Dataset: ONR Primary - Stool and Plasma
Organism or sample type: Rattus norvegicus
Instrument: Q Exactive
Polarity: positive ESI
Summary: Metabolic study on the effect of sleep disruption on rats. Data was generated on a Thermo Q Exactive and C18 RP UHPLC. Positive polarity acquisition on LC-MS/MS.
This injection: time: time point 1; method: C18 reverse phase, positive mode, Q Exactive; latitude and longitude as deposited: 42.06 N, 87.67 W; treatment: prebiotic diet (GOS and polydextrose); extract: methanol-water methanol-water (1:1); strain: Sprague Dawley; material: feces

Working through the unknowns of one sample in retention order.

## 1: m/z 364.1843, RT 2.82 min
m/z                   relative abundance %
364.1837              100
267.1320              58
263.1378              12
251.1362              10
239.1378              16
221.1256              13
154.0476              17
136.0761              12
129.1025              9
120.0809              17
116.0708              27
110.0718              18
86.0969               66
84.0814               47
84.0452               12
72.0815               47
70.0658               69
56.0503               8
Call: Low-mass fragments fit 136.0761 C8H10NO+, 129.1025 C6H13N2O+, 120.0809 C8H10N+, 116.0708 C5H10NO2+, 86.0969 C5H12N+, 84.0814 C5H10N+, 84.0452 C4H6NO+, 72.0815 C4H10N+, 70.0658 C4H8N+, 56.0503 C3H6N+. Commonly read as 136.0761 (tyrosine immonium), 120.0809 (phenylalanine immonium), 86.0969 (leucine or isoleucine immonium), though other structures fit. Formula: undetermined. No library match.

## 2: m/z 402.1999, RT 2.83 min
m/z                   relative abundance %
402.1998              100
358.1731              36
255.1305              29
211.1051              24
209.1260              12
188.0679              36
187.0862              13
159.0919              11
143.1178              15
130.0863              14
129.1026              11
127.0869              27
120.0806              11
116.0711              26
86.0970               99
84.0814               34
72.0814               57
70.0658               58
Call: C19H29N3NaO5+; most likely C19H29N3O5 as [M+Na]+. No structure assigned. This scan alone may not settle the call. (p = 0.92).
Candidates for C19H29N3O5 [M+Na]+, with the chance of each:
- Thr-Ile-Phe, CCC(C)C(NC(=O)C(N)C(C)O)C(=O)NC(Cc1ccccc1)C(=O)O (10%)
- other (90%)
Peaks:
- 70.0658 C4H8N+
- 72.0814 C4H10N+
- 84.0814 C5H10N+
- 86.0970 C5H12N+
- 116.0711 C5H10NO2+
- 120.0806 C8H10N+
- 127.0869 C6H11N2O+
- 129.1026 C6H13N2O+
- 130.0863 C6H12NO2+
- 143.1178 C7H15N2O+
- 159.0919 C10H11N2+
- 187.0862 C11H11N2O+
- 209.1260 C9H18N2NaO2+ loss of C10H11NO3
- 211.1051 C8H16N2NaO3+ loss of C11H13NO2
- 358.1731 C17H25N3NaO4+ loss of C2H4O
- 402.1998 C19H29N3NaO5+ precursor

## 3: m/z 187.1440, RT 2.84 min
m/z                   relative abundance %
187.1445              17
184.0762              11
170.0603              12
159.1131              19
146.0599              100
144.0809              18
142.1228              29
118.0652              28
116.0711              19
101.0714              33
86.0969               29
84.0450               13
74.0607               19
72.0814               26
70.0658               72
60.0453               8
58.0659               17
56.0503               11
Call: Composition C9H19N2O2+; not identified further. (p = 0.99).
Peaks:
- 56.0503 C3H6N+ loss of C6H13NO2
- 58.0659 C3H8N+ loss of C6H11NO2
- 60.0453 C2H6NO+ loss of C7H13NO
- 70.0658 C4H8N+ loss of C5H11NO2
- 72.0814 C4H10N+ loss of C5H9NO2
- 74.0607 C3H8NO+ loss of C6H11NO
- 84.0450 C4H6NO+ loss of C5H13NO
- 86.0969 C5H12N+ loss of C4H7NO2
- 101.0714 C4H9N2O+ loss of C5H10O
- 116.0711 C5H10NO2+ loss of C4H9N
- 142.1228 C8H16NO+ loss of CH3NO
- 159.1131 C7H15N2O2+ loss of C2H4
- 187.1445 C9H19N2O2+ precursor

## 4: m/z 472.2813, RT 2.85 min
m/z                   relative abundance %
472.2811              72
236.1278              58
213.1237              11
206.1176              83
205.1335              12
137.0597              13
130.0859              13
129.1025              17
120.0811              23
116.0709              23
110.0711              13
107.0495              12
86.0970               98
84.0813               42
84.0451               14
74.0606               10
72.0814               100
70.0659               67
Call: C26H38N3O5+; most likely C26H37N3O5 as [M+H]+. No structure assigned. Likely class: Phenols. This scan alone may not settle the call. (p = 0.84).
Candidates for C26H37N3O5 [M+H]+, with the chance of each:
- COc1cc(CCC(=O)NCCCN(CCCCN)C(=O)CCc2ccc(O)cc2)ccc1O (in silico) (10%)
- COc1cc(CCC(=O)N(CCCCN)CCCNC(=O)CCc2ccc(O)cc2)ccc1O (in silico) (4%)
- other (86%)
Peaks:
- 70.0659 C4H8N+
- 72.0814 C4H10N+
- 74.0606 C3H8NO+
- 84.0451 C4H6NO+
- 84.0813 C5H10N+
- 86.0970 C5H12N+
- 107.0495 C7H7O+
- 110.0711 C5H8N3+
- 116.0709 C5H10NO2+
- 120.0811 C8H10N+
- 129.1025 C6H13N2O+
- 130.0859 C6H12NO2+
- 137.0597 C8H9O2+
- 205.1335 C12H17N2O+
- 206.1176 C12H16NO2+
- 213.1237 C10H17N2O3+
- 236.1278 C13H18NO3+
- 472.2811 C26H38N3O5+ precursor

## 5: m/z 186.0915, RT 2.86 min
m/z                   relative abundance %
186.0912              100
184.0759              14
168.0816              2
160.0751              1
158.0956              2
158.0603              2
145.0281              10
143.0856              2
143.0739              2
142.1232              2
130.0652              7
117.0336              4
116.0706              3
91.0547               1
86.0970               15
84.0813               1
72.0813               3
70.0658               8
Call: Mass differences fit H2O to 168.0816, C2H4 to 158.0603, HNCO to 143.0856. Low-mass fragments fit 143.0856 C11H11+, 130.0652 C9H8N+, 91.0547 C7H7+, 70.0658 C4H8N+. Commonly read as 130.0652 (indole methylene), 70.0658 (proline immonium), though other structures fit. Formula: undetermined. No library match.

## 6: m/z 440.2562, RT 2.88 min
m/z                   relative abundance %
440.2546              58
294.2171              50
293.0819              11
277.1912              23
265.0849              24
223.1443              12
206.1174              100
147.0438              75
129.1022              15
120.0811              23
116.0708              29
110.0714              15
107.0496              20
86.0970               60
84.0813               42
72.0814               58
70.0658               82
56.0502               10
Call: C25H34N3O4+; most likely C25H33N3O4 as [M+H]+. No structure assigned. (p = 0.89).
Candidates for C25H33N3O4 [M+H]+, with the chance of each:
- O=C(C=Cc1ccc(O)cc1)NCCCCNCCCNC(=O)CCc1ccc(O)cc1 (in silico) (6%)
- NCCCCN(CCCNC(=O)CCc1ccc(O)cc1)C(=O)C=Cc1ccc(O)cc1 (in silico) (4%)
- other (90%)
Peaks:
- 56.0502 C3H6N+
- 70.0658 C4H8N+
- 72.0814 C4H10N+
- 84.0813 C5H10N+
- 86.0970 C5H12N+
- 107.0496 C7H7O+
- 110.0714 C5H8N3+
- 116.0708 C5H10NO2+
- 120.0811 C8H10N+
- 129.1022 C6H13N2O+
- 147.0438 C9H7O2+
- 206.1174 C12H16NO2+
- 223.1443 C12H19N2O2+
- 265.0849 C15H11N3O2+•
- 277.1912 C16H25N2O2+ loss of C9H9NO2
- 294.2171 C16H28N3O2+ loss of C9H6O2
- 440.2546 C25H34N3O4+ precursor

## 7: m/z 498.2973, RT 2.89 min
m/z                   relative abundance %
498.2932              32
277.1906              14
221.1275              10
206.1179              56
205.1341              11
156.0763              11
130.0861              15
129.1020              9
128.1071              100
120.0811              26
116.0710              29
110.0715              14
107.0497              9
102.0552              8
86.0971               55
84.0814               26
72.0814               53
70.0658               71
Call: Low-mass fragments fit 156.0763 C6H10N3O2+, 128.1071 C7H14NO+, 120.0811 C8H10N+, 116.0710 C5H10NO2+, 110.0715 C5H8N3+, 107.0497 C7H7O+, 102.0552 C4H8NO2+, 86.0971 C5H12N+, 84.0814 C5H10N+, 72.0814 C4H10N+, 70.0658 C4H8N+. Commonly read as 120.0811 (phenylalanine immonium), 86.0971 (leucine or isoleucine immonium), 84.0814 (lysine or pipecolate immonium), though other structures fit. Formula: undetermined. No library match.

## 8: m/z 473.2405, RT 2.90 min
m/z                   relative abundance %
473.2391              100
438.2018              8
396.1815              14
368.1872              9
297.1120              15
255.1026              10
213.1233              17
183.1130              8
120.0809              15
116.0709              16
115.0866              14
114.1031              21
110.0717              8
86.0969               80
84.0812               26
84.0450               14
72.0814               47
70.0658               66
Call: Low-mass fragments fit 120.0809 C8H10N+, 116.0709 C5H10NO2+, 115.0866 C5H11N2O+, 86.0969 C5H12N+, 84.0812 C5H10N+, 84.0450 C4H6NO+, 72.0814 C4H10N+, 70.0658 C4H8N+. Commonly read as 120.0809 (phenylalanine immonium), 86.0969 (leucine or isoleucine immonium), 84.0812 (lysine or pipecolate immonium), though other structures fit. Formula: undetermined. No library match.

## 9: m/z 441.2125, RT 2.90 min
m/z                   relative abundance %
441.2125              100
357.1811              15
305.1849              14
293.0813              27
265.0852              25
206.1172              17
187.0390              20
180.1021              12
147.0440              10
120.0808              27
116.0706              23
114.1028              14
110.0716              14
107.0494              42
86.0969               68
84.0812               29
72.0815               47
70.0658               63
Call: Tentative composition C23H29N4O5+. (p = 0.52).
Peaks:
- 70.0658 C4H8N+
- 72.0815 C4H10N+
- 84.0812 C5H10N+
- 86.0969 C5H12N+
- 107.0494 C7H7O+
- 110.0716 C5H8N3+
- 114.1028 C5H12N3+
- 116.0706 C5H10NO2+
- 120.0808 C8H10N+
- 147.0440 C9H7O2+
- 180.1021 C10H14NO2+
- 187.0390 C11H7O3+
- 206.1172 C12H16NO2+
- 293.0813 C18H13O4+ loss of C5H16N4O
- 357.1811 C20H25N2O4+ loss of C3H4N2O
- 441.2125 C23H29N4O5+ precursor

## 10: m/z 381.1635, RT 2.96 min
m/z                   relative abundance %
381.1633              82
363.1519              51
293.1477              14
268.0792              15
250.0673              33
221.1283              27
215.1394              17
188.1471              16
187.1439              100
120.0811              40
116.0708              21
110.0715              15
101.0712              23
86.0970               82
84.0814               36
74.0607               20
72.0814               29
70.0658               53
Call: Low-mass fragments fit 120.0811 C8H10N+, 116.0708 C5H10NO2+, 110.0715 C5H8N3+, 101.0712 C4H9N2O+, 86.0970 C5H12N+, 84.0814 C5H10N+, 74.0607 C3H8NO+, 72.0814 C4H10N+, 70.0658 C4H8N+. Commonly read as 120.0811 (phenylalanine immonium), 86.0970 (leucine or isoleucine immonium), 84.0814 (lysine or pipecolate immonium), though other structures fit. Formula: undetermined. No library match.

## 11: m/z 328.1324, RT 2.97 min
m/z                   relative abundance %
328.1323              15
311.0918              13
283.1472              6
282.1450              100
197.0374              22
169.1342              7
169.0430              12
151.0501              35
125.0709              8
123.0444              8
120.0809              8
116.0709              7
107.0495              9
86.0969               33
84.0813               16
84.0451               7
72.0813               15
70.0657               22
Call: Low-mass fragments fit 169.1342 C9H17N2O+, 123.0444 C7H7O2+, 120.0809 C8H10N+, 116.0709 C5H10NO2+, 107.0495 C7H7O+, 86.0969 C5H12N+, 84.0813 C5H10N+, 84.0451 C4H6NO+, 72.0813 C4H10N+, 70.0657 C4H8N+. Commonly read as 86.0969 (leucine or isoleucine immonium), 84.0813 (lysine or pipecolate immonium), 70.0657 (proline immonium), though other structures fit. Tentative formulas, best first: C14H22N3O4S+ 0.38. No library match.

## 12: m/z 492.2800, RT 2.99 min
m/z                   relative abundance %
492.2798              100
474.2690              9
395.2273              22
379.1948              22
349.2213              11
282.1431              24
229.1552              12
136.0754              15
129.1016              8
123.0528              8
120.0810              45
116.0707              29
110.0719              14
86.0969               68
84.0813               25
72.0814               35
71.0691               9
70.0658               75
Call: C22H39N5NaO6+; most likely C22H39N5O6 as [M+Na]+. No structure assigned. This scan alone may not settle the call. (p = 0.84).
Peaks:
- 70.0658 C4H8N+
- 72.0814 C4H10N+
- 84.0813 C5H10N+
- 86.0969 C5H12N+
- 110.0719 C5H8N3+
- 116.0707 C5H10NO2+
- 120.0810 C8H10N+
- 123.0528 C4H8N2NaO+
- 129.1016 C6H13N2O+
- 136.0754 C8H10NO+
- 229.1552 C11H21N2O3+
- 282.1431 C11H21N3NaO4+
- 349.2213 C16H30N4NaO3+ loss of C6H9NO3
- 379.1948 C16H28N4NaO5+ loss of C6H11NO
- 395.2273 C17H32N4NaO5+ loss of C5H7NO
- 474.2690 C22H37N5NaO5+ loss of H2O
- 492.2798 C22H39N5NaO6+ precursor

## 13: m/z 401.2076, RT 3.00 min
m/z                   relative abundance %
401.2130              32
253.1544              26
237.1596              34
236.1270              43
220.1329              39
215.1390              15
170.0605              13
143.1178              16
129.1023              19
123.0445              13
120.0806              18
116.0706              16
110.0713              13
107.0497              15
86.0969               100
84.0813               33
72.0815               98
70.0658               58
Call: C22H29N2O5+; most likely C22H28N2O5 as [M+H]+. No structure assigned. (p = 0.87).
Candidates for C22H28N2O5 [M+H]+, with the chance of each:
- O=C(CCc1ccc(O)cc1)NCCCCNC(=O)CCc1ccc(O)c(O)c1 (in silico) (22%)
- other (78%)
Peaks:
- 70.0658 C4H8N+
- 72.0815 C4H10N+
- 84.0813 C5H10N+
- 86.0969 C5H12N+
- 107.0497 C7H7O+
- 116.0706 C5H10NO2+
- 120.0806 C8H10N+
- 123.0445 C7H7O2+
- 129.1023 C6H13N2O+
- 143.1178 C7H15N2O+
- 170.0605 C11H8NO+
- 215.1390 C10H19N2O3+ loss of C12H10O2
- 220.1329 C13H18NO2+ loss of C9H11NO3
- 237.1596 C13H21N2O2+ loss of C9H8O3
- 253.1544 C13H21N2O3+ loss of C9H8O2

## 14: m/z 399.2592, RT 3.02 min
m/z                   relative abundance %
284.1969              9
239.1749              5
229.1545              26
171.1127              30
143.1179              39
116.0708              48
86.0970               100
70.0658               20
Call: [M+H]+ of C19H34N4O5; a weak lead is Ile-Gly-Leu-Pro, CCC(C)C(N)C(=O)NCC(=O)NC(CC(C)C)C(=O)N1CCCC1C(=O)O or something close to it. (p = 0.52).
Peaks:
- 70.0658 C4H8N+
- 86.0970 C5H12N+
- 116.0708 C5H10NO2+
- 143.1179 C7H15N2O+
- 171.1127 C8H15N2O2+
- 229.1545 C11H21N2O3+ loss of C8H14N2O2
- 239.1749 C13H23N2O2+ loss of C6H12N2O3
- 284.1969 C14H26N3O3+ loss of C5H9NO2

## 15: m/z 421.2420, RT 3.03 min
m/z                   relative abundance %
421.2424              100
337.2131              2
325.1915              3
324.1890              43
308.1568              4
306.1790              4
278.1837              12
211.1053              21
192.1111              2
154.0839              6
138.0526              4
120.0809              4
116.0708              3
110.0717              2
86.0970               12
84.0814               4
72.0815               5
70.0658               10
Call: C19H34N4NaO5+; most likely C19H34N4O5 as [M+Na]+. No structure assigned. (p = 0.89).
Candidates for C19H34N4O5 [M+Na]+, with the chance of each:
- Ile-Gly-Leu-Pro, CCC(C)C(N)C(=O)NCC(=O)NC(CC(C)C)C(=O)N1CCCC1C(=O)O (7%)
- CCC(C)C(N)C(=O)NCC(=O)NC(C(=O)N1CCCC1C(=O)O)C(C)CC (in silico) (6%)
- CCC(C)C(NC(=O)CNC(=O)C(N)CC(C)C)C(=O)N1CCCC1C(=O)O (in silico) (3%)
- other (84%)
Peaks:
- 70.0658 C4H8N+
- 72.0815 C4H10N+
- 84.0814 C5H10N+
- 86.0970 C5H12N+
- 110.0717 C5H8N3+
- 116.0708 C5H10NO2+
- 120.0809 C8H10N+
- 138.0526 C5H9NNaO2+
- 154.0839 C6H13NNaO2+
- 192.1111 C8H15N3NaO+
- 211.1053 C8H16N2NaO3+
- 278.1837 C13H25N3NaO2+ loss of C6H9NO3
- 306.1790 C14H25N3NaO3+ loss of C5H9NO2
- 324.1890 C14H27N3NaO4+ loss of C5H7NO
- 337.2131 C18H29N2O4+ loss of CH5N2NaO
- 421.2424 C19H34N4NaO5+ precursor

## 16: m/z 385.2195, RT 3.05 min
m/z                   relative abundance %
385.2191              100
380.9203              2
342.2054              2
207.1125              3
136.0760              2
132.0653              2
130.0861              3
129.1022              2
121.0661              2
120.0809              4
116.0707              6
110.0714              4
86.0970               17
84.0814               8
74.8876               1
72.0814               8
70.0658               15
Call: Low-mass fragments fit 136.0760 C8H10NO+, 132.0653 C5H10NO3+, 120.0809 C8H10N+, 116.0707 C5H10NO2+, 110.0714 C5H8N3+, 86.0970 C5H12N+, 84.0814 C5H10N+, 72.0814 C4H10N+, 70.0658 C4H8N+. Commonly read as 120.0809 (phenylalanine immonium), 110.0714 (histidine immonium), 86.0970 (leucine or isoleucine immonium), though other structures fit. Tentative formulas, best first: C16H29N6O5+ 0.12. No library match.

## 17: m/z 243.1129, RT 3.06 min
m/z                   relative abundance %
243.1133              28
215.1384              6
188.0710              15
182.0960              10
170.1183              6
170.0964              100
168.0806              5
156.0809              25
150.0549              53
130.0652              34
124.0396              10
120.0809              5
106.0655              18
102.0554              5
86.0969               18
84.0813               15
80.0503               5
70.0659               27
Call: Tentative composition C14H15N2O2+. (p = 0.53).
Candidates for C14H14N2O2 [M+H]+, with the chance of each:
- C=CC1NC(C(=O)O)Cc2c1[nH]c1ccccc21 (in silico) (13%)
- other (87%)
Peaks:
- 70.0659 C4H8N+ loss of C10H7NO2
- 80.0503 C5H6N+ loss of C9H9NO2
- 84.0813 C5H10N+ loss of C9H5NO2
- 102.0554 C4H8NO2+ loss of C10H7N
- 106.0655 C7H8N+ loss of C7H7NO2
- 120.0809 C8H10N+ loss of C6H5NO2
- 124.0396 C6H6NO2+ loss of C8H9N
- 130.0652 C9H8N+ loss of C5H7NO2
- 150.0549 C8H8NO2+ loss of C6H7N
- 156.0809 C11H10N+ loss of C3H5NO2
- 168.0806 C12H10N+ loss of C2H5NO2
- 170.0964 C12H12N+ loss of C2H3NO2
- 182.0960 C13H12N+ loss of CH3NO2
- 188.0710 C11H10NO2+ loss of C3H5N
- 243.1133 C14H15N2O2+ precursor

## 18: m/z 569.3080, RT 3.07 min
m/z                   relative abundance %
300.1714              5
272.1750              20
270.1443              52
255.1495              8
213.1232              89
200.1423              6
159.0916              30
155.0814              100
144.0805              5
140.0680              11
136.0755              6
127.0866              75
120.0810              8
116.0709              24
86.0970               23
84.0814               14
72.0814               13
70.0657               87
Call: Tentative composition C29H41N6O6+. (p = 0.59).
Candidates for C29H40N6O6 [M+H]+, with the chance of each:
- CCC(C)C(NC(=O)C(N)Cc1c[nH]c2ccccc12)C(=O)NCC(=O)N1CCCC1C(=O)N1CCCC1C(=O)O (in silico) (9%)
- CCC(C)C(N)C(=O)NC(Cc1c[nH]c2ccccc12)C(=O)NCC(=O)N1CCCC1C(=O)N1CCCC1C(=O)O (in silico) (4%)
- other (87%)
Peaks:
- 70.0657 C4H8N+
- 72.0814 C4H10N+
- 84.0814 C5H10N+
- 86.0970 C5H12N+
- 116.0709 C5H10NO2+
- 120.0810 C8H10N+
- 127.0866 C6H11N2O+
- 136.0755 C8H10NO+
- 144.0805 C10H10N+
- 155.0814 C7H11N2O2+
- 159.0916 C10H11N2+
- 213.1232 C10H17N2O3+
- 255.1495 C16H19N2O+
- 270.1443 C12H20N3O4+
- 300.1714 C17H22N3O2+

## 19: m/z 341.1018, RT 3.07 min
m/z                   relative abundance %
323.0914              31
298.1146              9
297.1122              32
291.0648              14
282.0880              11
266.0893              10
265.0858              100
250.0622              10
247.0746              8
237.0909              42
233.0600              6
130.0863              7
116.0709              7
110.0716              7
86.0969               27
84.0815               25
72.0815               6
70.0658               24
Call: Mass differences fit H2O to 323.0914, CO2 to 297.1122. Low-mass fragments fit 116.0709 C5H10NO2+, 110.0716 C5H8N3+, 86.0969 C5H12N+, 84.0815 C5H10N+, 72.0815 C4H10N+, 70.0658 C4H8N+. Commonly read as 86.0969 (leucine or isoleucine immonium), 84.0815 (lysine or pipecolate immonium), 70.0658 (proline immonium), though other structures fit. Formula: undetermined. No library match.

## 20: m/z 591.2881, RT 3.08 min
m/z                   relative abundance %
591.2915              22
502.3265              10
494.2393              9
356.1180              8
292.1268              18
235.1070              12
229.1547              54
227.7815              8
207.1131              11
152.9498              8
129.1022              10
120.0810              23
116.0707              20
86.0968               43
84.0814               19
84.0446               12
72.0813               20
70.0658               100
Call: Low-mass fragments fit 120.0810 C8H10N+, 116.0707 C5H10NO2+, 86.0968 C5H12N+, 84.0814 C5H10N+, 84.0446 C4H6NO+, 72.0813 C4H10N+, 70.0658 C4H8N+. Commonly read as 120.0810 (phenylalanine immonium), 86.0968 (leucine or isoleucine immonium), 84.0814 (lysine or pipecolate immonium), though other structures fit. Tentative formulas, best first: C28H44N2NaO10+ 0.14. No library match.

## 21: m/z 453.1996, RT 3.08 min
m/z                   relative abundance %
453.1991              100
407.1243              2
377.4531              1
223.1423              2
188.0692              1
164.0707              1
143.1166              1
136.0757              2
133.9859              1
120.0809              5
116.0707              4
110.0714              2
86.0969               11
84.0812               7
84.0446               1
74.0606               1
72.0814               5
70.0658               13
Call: Low-mass fragments fit 120.0809 C8H10N+, 116.0707 C5H10NO2+, 110.0714 C5H8N3+, 86.0969 C5H12N+, 84.0812 C5H10N+, 84.0446 C4H6NO+, 74.0606 C3H8NO+, 72.0814 C4H10N+, 70.0658 C4H8N+. Commonly read as 120.0809 (phenylalanine immonium), 110.0714 (histidine immonium), 86.0969 (leucine or isoleucine immonium), though other structures fit. Formula: undetermined. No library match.

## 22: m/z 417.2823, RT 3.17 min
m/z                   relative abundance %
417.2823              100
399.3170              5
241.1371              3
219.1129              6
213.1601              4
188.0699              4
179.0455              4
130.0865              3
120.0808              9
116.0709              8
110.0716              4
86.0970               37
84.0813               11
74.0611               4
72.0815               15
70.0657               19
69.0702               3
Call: Low-mass fragments fit 130.0865 C6H12NO2+, 120.0808 C8H10N+, 116.0709 C5H10NO2+, 110.0716 C5H8N3+, 86.0970 C5H12N+, 84.0813 C5H10N+, 72.0815 C4H10N+, 70.0657 C4H8N+, 69.0702 C5H9+. Commonly read as 120.0808 (phenylalanine immonium), 86.0970 (leucine or isoleucine immonium), 84.0813 (lysine or pipecolate immonium), though other structures fit. Tentative formulas, best first: C18H37N6O5+ 0.20. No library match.

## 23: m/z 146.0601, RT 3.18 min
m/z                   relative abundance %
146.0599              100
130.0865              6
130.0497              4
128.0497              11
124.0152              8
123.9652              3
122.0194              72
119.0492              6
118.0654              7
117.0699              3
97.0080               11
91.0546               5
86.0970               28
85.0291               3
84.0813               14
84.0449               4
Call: Composition C9H8NO+; not identified further. This scan alone may not settle the call.

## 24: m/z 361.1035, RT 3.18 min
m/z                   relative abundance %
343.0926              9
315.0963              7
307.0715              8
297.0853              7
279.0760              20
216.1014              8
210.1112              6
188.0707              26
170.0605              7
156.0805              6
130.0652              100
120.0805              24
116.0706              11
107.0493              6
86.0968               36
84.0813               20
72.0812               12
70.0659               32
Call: Tentative formulas, best first: C17H17N2O7+ 0.58; C18H21N2O2S2+ 0.42. The first would be C17H16N2O7 as [M+H]+. If C17H17N2O7+: fragment formulas: 343.0926 C17H15N2O6+, 307.0715 C17H11N2O4+, 279.0760 C16H11N2O3+, 216.1014 C13H14NO2+, 188.0707 C11H10NO2+, 170.0605 C11H8NO+, 156.0805 C11H10N+, 130.0652 C9H8N+, 120.0805 C8H10N+, 116.0706 C5H10NO2+, 107.0493 C7H7O+, 84.0813 C5H10N+, 72.0812 C4H10N+, 70.0659 C4H8N+. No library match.

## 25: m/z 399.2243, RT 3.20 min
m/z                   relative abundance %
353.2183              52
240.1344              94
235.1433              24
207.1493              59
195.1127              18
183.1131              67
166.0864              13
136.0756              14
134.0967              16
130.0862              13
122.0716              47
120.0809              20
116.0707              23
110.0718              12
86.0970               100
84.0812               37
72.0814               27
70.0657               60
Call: Tentative composition C18H31N4O6+. (p = 0.52).
Peaks:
- 70.0657 C4H8N+
- 72.0814 C4H10N+
- 84.0812 C5H10N+
- 86.0970 C5H12N+
- 110.0718 C5H8N3+
- 116.0707 C5H10NO2+
- 120.0809 C8H10N+
- 122.0716 C6H8N3+
- 130.0862 C6H12NO2+
- 134.0967 C9H12N+
- 136.0756 C8H10NO+
- 166.0864 C9H12NO2+
- 183.1131 C9H15N2O2+
- 195.1127 C10H15N2O2+
- 207.1493 C12H19N2O+ loss of C6H12N2O5
- 240.1344 C11H18N3O3+ loss of C7H13NO3
- 353.2183 C17H29N4O4+ loss of CH2O2
